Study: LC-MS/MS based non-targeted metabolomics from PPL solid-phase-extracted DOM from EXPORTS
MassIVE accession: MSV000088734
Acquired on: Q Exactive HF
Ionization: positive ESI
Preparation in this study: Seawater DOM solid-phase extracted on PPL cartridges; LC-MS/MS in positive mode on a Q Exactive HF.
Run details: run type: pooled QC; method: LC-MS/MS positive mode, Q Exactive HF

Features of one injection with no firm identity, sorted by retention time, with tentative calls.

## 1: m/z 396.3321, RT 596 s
25-100%: [89.0602 [C4H9O2+],133.0861 [C6H13O3+],85.1017 [C6H13+],71.0862 [C5H11+],57.0706 [C4H9+]]
5-25%: [74.0970,218.0619,239.1494 [C10H23O6+],177.1123 [C8H17O4+],73.0655 [C4H9O+]]
0-5%: [83.0864 [C6H11+],303.3192,99.1176,379.3043,185.1909]
Result: Tentatively 2-[2-[2-[2-(2-decoxyethoxy)ethoxy]ethoxy]ethoxy]ethanol, CCCCCCCCCCOCCOCCOCCOCCOCCO or a related isomer (C20H42O6, [M+NH4]+).
Chance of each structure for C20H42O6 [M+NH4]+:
- 2-[2-[2-[2-(2-decoxyethoxy)ethoxy]ethoxy]ethoxy]ethanol, CCCCCCCCCCOCCOCCOCCOCCOCCO: 0.51
- CCCCC(C)CCCCOCCOCCOCCOCCOCCO: 0.06
- CCCCCCC(C)CCOCCOCCOCCOCCOCCO: 0.05
- CC(C)CCCCCCCOCCOCCOCCOCCOCCO: 0.04
- CCCCCC(C)CCCOCCOCCOCCOCCOCCO: 0.04
- none of these: 0.30

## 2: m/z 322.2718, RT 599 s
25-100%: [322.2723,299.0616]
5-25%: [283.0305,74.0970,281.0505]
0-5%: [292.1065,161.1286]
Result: No annotation.

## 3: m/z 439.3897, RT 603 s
25-100%: [74.0970 [C4H12N+]]
5-25%: [57.0705 [C4H9+],303.3116,186.1246]
0-5%: [391.1606]
Result: Ion formula probably C26H51N2O3+. A better scan would help confirm this.

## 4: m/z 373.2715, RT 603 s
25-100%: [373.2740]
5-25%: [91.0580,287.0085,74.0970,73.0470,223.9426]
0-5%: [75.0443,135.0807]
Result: No annotation.

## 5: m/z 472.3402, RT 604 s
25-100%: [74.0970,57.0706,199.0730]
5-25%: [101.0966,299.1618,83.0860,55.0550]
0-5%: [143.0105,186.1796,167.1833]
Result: Ranked ion formulas (unconfirmed): C22H51NO7P+ 0.15.

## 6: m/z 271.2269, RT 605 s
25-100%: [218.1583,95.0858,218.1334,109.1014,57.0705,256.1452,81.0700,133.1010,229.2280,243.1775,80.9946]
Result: Ion formula probably C16H31O3+. Another ion of the same compound would help confirm this.

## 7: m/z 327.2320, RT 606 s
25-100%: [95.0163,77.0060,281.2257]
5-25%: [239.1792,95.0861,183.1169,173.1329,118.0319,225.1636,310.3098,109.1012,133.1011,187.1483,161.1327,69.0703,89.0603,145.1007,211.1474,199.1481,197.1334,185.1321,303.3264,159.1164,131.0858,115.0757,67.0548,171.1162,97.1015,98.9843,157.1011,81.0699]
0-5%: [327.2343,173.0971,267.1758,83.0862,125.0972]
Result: Ion formula probably C22H31O2+.

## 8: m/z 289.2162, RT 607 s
25-100%: [231.1741 [C16H23O+ (loss of C3H6O)],289.2151 [precursor]]
5-25%: [189.1276 [C13H17O+],175.1123 [C12H15O+],161.0966 [C11H13O+],109.1016 [C8H13+],271.2058 [C19H27O+ (loss of H2O)],83.0863 [C6H11+],233.1535 [C15H21O2+ (loss of C4H8)],133.1012 [C10H13+],205.1592 [C14H21O+ (loss of C5H8O)]]
0-5%: [113.8796,247.2057 [C17H27O+ (loss of C2H2O)],135.1158,161.1320 [C12H17+],121.1018,201.1269,173.1323,171.8257,90.8796]
Result: C19H29O2+; most likely C19H28O2 as [M+H]+. No structure assigned.
Chance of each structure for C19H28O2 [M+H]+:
- CC1COC(C)(c2ccc3c(c2)C(C)(C)CCC3(C)C)O1: 0.22
- Cc1cc2c(cc1C1OCC(C)O1)C(C)(C)CCC2(C)C: 0.07
- 1-[2,4,6-tri(propan-2-yl)phenyl]butane-1,3-dione, CC(=O)CC(=O)c1c(C(C)C)cc(C(C)C)cc1C(C)C: 0.05
- none of these: 0.66

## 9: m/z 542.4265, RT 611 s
25-100%: [89.0602 [C4H9O2+],133.0861 [C6H13O3+],57.0706 [C4H9+]]
5-25%: [71.0860 [C5H11+],85.1017 [C6H13+],74.0968,177.1119 [C8H17O4+],220.1534,87.0444 [C4H7O2+],73.0653 [C4H9O+]]
0-5%: [533.7120,155.1794,304.7835,117.0912,265.0017,84.8828,425.1514]
Result: Tentatively CCCCCCCCCCCOCCOCCOCCOCCOCCOCCOCCOCCO or a related isomer (C27H56O9, [M+NH4]+). Class: Organooxygen compounds.
Chance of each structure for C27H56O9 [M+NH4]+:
- CCCCCCCCCCCOCCOCCOCCOCCOCCOCCOCCOCCO: 0.59
- none of these: 0.41

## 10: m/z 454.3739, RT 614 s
25-100%: [89.0602 [C4H9O2+],133.0859 [C6H13O3+],57.0706 [C4H9+]]
5-25%: [85.1017 [C6H13+],71.0861 [C5H11+],74.0970,217.2602,177.1122 [C8H17O4+],217.2336]
0-5%: [283.1755 [C12H27O7+],73.0653 [C4H9O+],303.3175,99.1175,155.1795,107.0707]
Result: Tentatively CCCCCCCCCCCOCCOCCOCCOCCOCCOCCO or a related isomer (C23H48O7, [M+NH4]+).
Chance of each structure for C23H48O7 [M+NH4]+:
- CCCCCCCCCCCOCCOCCOCCOCCOCCOCCO: 0.65
- none of these: 0.35

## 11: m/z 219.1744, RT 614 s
25-100%: [219.1743 [precursor]]
5-25%: [203.1426,137.0962 [C9H13O+ (loss of C6H10)],82.9453,163.1117 [C11H15O+ (loss of C4H8)],107.0858 [C8H11+],121.1012 [C9H13+ (loss of C6H10O)],159.1164 [C12H15+ (loss of C3H8O)],121.0648 [C8H9O+ (loss of C7H14)],93.0705 [C7H9+],201.1632]
0-5%: [95.0857 [C7H11+],135.0801 [C9H11O+ (loss of C6H12)],109.1013 [C8H13+],83.0859 [C6H11+],191.1425,161.1319,90.9769,135.1171 [C10H15+ (loss of C5H8O)],149.1322 [C11H17+ (loss of C4H6O)],149.0960 [C10H13O+ (loss of C5H10)],57.0706 [C4H9+],145.1012 [C11H13+ (loss of C4H10O)],108.0702,81.0707 [C6H9+]]
Result: Ion formula C15H23O+; adduct and structure open.
Chance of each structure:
- 3,5-Di-tert-butyl-4-hydroxybenzyl alcohol, CC(C)(C)c1cc(CO)cc(C(C)(C)C)c1O as [M+H-H2O]+: 0.30
- 3,5-Di-tert-butylbenzaldehyde, CC(C)(C)c1cc(C=O)cc(C(C)(C)C)c1 as [M+H]+: 0.09
- C=C1C=C(C(C)(C)C)C(=O)C(C(C)(C)C)=C1 as [M+H]+: 0.03
- none of these: 0.58

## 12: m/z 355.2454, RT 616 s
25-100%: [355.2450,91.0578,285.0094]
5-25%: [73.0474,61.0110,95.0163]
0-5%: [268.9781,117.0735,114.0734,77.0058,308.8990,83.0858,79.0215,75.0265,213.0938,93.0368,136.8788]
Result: Likely siloxane background ion.

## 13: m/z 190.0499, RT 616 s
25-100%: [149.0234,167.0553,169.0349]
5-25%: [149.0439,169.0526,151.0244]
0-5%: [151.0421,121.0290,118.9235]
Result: Ion formula probably C10H8NO3+. Much of the strong signal is not assigned to this ion.

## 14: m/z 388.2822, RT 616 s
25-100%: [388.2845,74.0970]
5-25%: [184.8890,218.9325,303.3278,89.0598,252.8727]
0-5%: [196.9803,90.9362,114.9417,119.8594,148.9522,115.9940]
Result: Unassigned.

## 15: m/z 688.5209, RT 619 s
25-100%: [89.0602 [C4H9O2+],133.0860 [C6H13O3+]]
5-25%: [177.1122 [C8H17O4+],87.0445 [C4H7O2+],218.7993]
0-5%: [74.0970,130.0859]
Result: C34H74NO12+; most likely C34H70O12 as [M+NH4]+. No structure assigned. Class: Organooxygen compounds.
Chance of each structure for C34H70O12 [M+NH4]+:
- CCCCCCCCCCCCOCCOCCOCCOCCOCCOCCOCCOCCOCCOCCOCCO: 0.36
- CCCCCCCCCCC(C)OCCOCCOCCOCCOCCOCCOCCOCCOCCOCCOCCO (in silico): 0.04
- none of these: 0.60

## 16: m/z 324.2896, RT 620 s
25-100%: [95.0860 [C7H11+],81.0705 [C6H9+],307.2632 [C20H35O2+ (loss of NH3)],67.0549 [C5H7+],69.0704 [C5H9+],109.1012 [C8H13+],83.0860 [C6H11+],217.2719,57.0706 [C4H9+],123.1170 [C9H15+],71.0863 [C5H11+],135.1166 [C10H15+],141.1276 [C9H17O+]]
5-25%: [121.1013 [C9H13+],79.0547 [C6H7+],289.2531 [C20H33O+ (loss of H2O + NH3)],93.0702 [C7H9+],153.1272 [C10H17O+],107.0861 [C8H11+],97.1015 [C7H13+],133.1014 [C10H13+],74.0971,55.0550 [C4H7+],85.0652 [C5H9O+],97.0655 [C6H9O+],303.3317,55.0185 [C3H3O+],137.1325 [C10H17+],149.0964 [C10H13O+],149.1326 [C11H17+],301.0590,105.0701 [C8H9+],279.2684 [C19H35O+ (loss of CH3NO)],161.1329 [C12H17+],181.1586 [C12H21O+],151.1487 [C11H19+]]
Result: C20H38NO2+; most likely C20H34O2 as [M+NH4]+. No structure assigned.
